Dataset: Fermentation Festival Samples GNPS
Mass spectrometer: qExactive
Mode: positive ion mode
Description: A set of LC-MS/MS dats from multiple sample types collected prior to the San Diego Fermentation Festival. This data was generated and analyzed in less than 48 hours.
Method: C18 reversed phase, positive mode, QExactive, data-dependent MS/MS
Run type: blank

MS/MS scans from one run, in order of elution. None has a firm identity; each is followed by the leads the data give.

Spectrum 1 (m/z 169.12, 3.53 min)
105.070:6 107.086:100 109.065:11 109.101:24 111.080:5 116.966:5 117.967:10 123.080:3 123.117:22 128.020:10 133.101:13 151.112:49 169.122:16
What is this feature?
No confident formula. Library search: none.

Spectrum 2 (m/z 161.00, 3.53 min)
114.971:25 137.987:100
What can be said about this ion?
Likely inorganic or metal-containing ion.

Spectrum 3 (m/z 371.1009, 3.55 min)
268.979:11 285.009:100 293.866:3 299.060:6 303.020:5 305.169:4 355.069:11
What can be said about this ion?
Likely siloxane background ion.

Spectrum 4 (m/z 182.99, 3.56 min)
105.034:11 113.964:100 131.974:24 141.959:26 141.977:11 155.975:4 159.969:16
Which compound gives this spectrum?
Likely inorganic or metal-containing ion.

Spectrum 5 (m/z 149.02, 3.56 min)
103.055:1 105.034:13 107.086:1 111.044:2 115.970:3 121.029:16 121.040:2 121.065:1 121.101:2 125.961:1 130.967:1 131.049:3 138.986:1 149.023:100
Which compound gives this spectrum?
No confident formula. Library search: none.

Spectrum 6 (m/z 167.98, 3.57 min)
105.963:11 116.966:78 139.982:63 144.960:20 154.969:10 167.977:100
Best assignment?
Likely inorganic or metal-containing ion.

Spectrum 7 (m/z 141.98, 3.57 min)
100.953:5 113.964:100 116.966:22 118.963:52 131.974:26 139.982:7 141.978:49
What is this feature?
Likely inorganic or metal-containing ion.

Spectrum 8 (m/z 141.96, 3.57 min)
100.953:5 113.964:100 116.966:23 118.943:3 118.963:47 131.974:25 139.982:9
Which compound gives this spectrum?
Likely inorganic or metal-containing ion.

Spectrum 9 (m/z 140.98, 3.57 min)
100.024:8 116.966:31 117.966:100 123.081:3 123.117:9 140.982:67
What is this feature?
Likely inorganic or metal-containing ion.

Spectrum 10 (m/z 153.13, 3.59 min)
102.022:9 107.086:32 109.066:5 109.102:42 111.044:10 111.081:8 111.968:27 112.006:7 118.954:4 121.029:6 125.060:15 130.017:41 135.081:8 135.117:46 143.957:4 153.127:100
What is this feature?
No confident formula. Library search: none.

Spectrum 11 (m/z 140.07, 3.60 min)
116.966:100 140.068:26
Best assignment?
Likely inorganic or metal-containing ion.

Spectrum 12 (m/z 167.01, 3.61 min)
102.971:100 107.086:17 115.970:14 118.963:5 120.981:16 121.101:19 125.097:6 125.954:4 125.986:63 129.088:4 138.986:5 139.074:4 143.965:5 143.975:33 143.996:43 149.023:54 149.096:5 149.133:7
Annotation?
No confident formula. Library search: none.

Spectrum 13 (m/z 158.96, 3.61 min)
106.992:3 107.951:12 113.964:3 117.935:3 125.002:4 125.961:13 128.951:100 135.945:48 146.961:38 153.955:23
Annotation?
Likely inorganic or metal-containing ion.

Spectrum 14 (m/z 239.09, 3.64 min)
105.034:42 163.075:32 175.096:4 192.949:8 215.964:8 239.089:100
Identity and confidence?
No confident formula. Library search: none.

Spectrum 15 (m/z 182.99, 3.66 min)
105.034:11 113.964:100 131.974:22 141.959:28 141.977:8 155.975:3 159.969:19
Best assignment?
Likely inorganic or metal-containing ion.
